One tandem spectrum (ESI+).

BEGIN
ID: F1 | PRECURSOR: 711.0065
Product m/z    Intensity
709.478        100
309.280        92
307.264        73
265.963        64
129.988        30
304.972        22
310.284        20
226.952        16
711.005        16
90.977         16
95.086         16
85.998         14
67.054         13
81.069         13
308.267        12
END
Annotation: Fragments with one fitting formula: 95.086 C7H11+, 81.069 C6H9+, 67.054 C5H7+. Elutes at 25.2 min.

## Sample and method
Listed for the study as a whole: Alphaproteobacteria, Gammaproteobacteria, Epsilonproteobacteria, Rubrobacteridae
Acquired on: maXis
Study design: Sixty difficult-to-grow marine and terrestrial bacterial strains from four phyla were cultivated and their intracellular metabolomes profiled by LC-MS/MS. The aim was to compare metabolic potential across strains and phyla and pre-select promising producers of novel natural products. The design has one extract per strain and no treatment groups.
Sample: material: bacterial cells; extract: acetone extract of biomass; method: C18 reversed phase, positive ESI, maXis QToF
Dataset: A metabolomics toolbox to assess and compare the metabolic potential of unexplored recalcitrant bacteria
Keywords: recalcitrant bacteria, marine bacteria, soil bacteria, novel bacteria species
